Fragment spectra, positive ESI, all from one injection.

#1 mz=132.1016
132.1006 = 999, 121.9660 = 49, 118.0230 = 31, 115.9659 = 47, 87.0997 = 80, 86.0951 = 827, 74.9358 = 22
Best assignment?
Tentative composition C6H14NO2+. A better scan would help confirm this. Eluted at 12.1 min.

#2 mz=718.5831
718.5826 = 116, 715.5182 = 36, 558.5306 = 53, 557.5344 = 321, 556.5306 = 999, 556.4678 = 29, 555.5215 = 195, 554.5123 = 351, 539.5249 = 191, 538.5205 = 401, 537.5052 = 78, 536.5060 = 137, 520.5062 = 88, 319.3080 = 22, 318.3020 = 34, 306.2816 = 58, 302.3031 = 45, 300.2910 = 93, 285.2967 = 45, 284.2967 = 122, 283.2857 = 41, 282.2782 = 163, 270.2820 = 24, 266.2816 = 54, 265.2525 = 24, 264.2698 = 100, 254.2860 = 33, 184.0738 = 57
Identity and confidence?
Likely formula C40H79NO9 ([M+H]+, ion C40H80NO9+). (p = 0.80). Eluted at 12.1 min.
Peak assignments: m/z 264.2698 C18H34N+; m/z 282.2782 C18H36NO+; m/z 300.2910 C18H38NO2+; m/z 520.5062 C34H66NO2+ (loss of C6H14O7); m/z 536.5060 C34H66NO3+ (loss of C6H14O6); m/z 537.5052 C38H65O+ (loss of C2H15NO8); m/z 538.5205 C34H68NO3+ (loss of C6H12O6); m/z 554.5123 C34H68NO4+ (loss of C6H12O5); m/z 556.5306 C34H70NO4+ (loss of C6H10O5); m/z 718.5826 C40H80NO9+ (precursor)

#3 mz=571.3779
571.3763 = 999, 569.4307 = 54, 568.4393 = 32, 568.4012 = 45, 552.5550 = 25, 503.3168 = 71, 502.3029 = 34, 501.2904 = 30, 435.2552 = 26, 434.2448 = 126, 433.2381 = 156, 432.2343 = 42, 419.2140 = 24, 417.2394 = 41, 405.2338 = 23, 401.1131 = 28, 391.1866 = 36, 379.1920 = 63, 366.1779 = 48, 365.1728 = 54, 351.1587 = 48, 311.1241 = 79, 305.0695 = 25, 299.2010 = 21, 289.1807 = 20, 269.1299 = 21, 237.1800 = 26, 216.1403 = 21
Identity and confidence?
Tentative composition C38H51O4+. A better scan would help confirm this. Eluted at 12.1 min.

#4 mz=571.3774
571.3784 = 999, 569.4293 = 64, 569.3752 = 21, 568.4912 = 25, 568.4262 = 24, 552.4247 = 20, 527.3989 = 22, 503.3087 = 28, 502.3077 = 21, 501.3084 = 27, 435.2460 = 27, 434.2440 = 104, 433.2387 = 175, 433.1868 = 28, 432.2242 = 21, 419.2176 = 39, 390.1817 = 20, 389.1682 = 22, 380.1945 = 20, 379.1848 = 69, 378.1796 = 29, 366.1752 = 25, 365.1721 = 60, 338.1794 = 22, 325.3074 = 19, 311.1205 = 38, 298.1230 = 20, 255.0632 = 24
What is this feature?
Tentative composition C36H52NaO4+. Eluted at 12.1 min.

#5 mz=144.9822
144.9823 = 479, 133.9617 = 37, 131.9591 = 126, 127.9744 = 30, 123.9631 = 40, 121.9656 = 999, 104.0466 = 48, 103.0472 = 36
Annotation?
Reads as inorganic or metal-containing ion. (p = 0.80). Eluted at 12.1 min.

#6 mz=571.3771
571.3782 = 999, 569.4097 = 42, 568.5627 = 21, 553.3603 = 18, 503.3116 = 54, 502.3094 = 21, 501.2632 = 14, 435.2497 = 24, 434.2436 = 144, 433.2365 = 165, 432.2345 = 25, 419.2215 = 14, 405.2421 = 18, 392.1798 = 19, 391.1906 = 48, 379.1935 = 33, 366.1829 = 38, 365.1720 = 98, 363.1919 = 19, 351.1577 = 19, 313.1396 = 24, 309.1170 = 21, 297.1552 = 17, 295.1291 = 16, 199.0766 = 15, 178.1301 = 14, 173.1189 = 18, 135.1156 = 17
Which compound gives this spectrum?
Tentative composition C38H51O4+. A better scan would help confirm this. (p = 0.60). Eluted at 12.2 min.
Peak assignments: m/z 351.1577 C22H23O4+; m/z 366.1829 C23H26O4+•; m/z 391.1906 C25H27O4+ (loss of C13H24); m/z 405.2421 C27H33O3+ (loss of C11H18O); m/z 419.2215 C27H31O4+ (loss of C11H20); m/z 433.2365 C28H33O4+ (loss of C10H18); m/z 434.2436 C28H34O4+•; m/z 502.3094 C33H42O4+•; m/z 571.3782 C38H51O4+ (precursor)

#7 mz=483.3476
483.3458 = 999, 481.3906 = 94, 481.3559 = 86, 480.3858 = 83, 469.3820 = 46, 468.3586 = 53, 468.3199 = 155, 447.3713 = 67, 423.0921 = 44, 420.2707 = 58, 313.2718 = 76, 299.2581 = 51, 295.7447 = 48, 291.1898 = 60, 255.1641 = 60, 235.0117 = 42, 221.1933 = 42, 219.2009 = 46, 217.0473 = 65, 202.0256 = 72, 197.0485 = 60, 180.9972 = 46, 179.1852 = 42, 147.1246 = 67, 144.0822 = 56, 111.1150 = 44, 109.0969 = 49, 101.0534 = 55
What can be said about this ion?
Tentative composition C31H47O4+. A better scan would help confirm this. Eluted at 12.2 min.

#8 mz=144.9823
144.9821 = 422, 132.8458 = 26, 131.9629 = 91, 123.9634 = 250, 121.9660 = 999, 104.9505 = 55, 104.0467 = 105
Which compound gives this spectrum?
Reads as inorganic or metal-containing ion. (p = 0.80). Eluted at 12.2 min.

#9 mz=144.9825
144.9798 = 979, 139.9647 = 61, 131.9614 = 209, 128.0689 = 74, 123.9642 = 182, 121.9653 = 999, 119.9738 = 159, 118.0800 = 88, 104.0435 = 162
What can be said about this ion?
Reads as inorganic or metal-containing ion. (p = 0.80). Eluted at 12.2 min.

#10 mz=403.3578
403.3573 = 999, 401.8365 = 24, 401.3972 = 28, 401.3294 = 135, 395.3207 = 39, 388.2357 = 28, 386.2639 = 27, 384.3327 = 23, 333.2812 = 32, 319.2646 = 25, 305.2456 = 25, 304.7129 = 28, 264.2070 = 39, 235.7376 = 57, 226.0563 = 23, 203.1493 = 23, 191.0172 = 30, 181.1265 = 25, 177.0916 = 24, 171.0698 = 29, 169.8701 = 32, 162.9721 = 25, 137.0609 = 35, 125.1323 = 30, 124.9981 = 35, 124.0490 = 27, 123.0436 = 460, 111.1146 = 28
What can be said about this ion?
Likely formula C27H46O2 ([M+H]+, ion C27H47O2+). (p = 0.80). Eluted at 12.2 min.
Peak assignments: m/z 123.0436 C7H7O2+; m/z 125.1323 C9H17+; m/z 177.0916 C11H13O2+; m/z 319.2646 C21H35O2+ (loss of C6H12); m/z 403.3573 C27H47O2+ (precursor)

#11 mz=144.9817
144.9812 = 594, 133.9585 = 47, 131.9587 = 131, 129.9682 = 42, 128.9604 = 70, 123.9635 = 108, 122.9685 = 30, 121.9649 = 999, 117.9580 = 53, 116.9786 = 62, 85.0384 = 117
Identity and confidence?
Reads as inorganic or metal-containing ion. (p = 0.80). Eluted at 12.2 min.

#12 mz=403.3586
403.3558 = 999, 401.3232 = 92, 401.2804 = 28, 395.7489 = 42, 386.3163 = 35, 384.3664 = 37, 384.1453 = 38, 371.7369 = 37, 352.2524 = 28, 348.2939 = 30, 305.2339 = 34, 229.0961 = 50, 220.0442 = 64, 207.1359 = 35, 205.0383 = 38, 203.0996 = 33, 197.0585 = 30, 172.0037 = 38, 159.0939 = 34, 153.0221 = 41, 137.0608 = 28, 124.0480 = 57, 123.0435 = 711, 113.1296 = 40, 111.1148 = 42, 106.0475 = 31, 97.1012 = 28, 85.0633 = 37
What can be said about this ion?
Tentative composition C27H47O2+. (p = 0.63). Eluted at 12.2 min.
Peak assignments: m/z 123.0435 C7H7O2+; m/z 403.3558 C27H47O2+ (precursor)

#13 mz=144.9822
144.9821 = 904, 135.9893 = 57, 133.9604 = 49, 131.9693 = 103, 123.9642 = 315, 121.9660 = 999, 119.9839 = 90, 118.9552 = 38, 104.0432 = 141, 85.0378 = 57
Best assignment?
Reads as inorganic or metal-containing ion. (p = 0.80). Eluted at 12.3 min.

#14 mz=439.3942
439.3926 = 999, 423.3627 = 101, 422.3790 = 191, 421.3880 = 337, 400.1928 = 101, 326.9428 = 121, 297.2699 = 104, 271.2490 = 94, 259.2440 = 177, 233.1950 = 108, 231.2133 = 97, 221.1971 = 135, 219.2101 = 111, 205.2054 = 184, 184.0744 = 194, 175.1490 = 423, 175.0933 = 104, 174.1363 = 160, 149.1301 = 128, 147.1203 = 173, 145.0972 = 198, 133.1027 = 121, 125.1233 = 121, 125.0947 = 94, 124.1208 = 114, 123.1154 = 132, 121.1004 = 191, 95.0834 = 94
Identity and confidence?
Low-mass fragments fit 145.0972 C6H13N2O2+, 121.1004 C9H13+. Eluted at 12.3 min.

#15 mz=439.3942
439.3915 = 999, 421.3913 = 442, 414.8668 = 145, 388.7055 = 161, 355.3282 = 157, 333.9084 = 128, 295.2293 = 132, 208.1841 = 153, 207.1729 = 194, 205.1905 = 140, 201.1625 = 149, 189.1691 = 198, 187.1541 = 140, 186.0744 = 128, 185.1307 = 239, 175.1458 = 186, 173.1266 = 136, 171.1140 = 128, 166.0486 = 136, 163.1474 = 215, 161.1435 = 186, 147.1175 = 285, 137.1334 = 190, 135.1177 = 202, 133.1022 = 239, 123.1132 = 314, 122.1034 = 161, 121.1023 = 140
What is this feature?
Tentative composition C31H51O+. Much of the strong signal is not assigned to this ion. Eluted at 12.3 min.

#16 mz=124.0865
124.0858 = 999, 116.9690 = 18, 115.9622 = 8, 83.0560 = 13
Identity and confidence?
Tentative composition C6H10N3+. A better scan would help confirm this. Eluted at 12.3 min.

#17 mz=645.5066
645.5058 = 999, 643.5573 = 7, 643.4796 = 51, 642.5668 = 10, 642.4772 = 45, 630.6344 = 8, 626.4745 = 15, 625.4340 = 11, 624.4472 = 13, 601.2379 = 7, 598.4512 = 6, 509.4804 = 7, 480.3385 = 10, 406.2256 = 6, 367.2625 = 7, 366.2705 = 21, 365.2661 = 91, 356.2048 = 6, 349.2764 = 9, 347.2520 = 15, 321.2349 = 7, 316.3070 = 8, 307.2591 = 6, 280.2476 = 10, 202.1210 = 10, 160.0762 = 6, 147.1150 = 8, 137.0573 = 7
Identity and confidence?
Tentative composition C40H69O6+. A better scan would help confirm this. Eluted at 12.3 min.

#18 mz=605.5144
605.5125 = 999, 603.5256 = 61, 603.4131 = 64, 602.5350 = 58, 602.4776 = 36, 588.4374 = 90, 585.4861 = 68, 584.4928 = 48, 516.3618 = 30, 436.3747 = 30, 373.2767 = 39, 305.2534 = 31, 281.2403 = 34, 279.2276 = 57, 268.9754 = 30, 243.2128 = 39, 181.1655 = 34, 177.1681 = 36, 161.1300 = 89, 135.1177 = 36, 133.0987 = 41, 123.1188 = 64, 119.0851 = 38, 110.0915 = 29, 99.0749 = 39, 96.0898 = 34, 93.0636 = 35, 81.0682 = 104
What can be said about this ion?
Tentative composition C38H69O5+. A better scan would help confirm this. Eluted at 12.3 min.

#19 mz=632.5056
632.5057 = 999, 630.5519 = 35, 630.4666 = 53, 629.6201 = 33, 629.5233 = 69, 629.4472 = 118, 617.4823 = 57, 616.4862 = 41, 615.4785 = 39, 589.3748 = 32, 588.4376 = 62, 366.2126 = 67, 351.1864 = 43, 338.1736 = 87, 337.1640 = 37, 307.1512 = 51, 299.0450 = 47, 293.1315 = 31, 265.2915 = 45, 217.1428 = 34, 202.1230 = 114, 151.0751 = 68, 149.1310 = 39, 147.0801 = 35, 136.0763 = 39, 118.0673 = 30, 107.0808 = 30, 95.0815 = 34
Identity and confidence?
Losses from the precursor: NH3 to 615.4785. Low-mass fragments fit 136.0763 C8H10NO+, 107.0808 C3H11N2O2+. Eluted at 12.3 min.

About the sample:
Organism: Mus musculus
Acquired on: maXis
Preparation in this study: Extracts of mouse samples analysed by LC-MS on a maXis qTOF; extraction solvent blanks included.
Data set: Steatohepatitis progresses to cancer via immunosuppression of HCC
Keywords: HCC, NAFLD, NASH
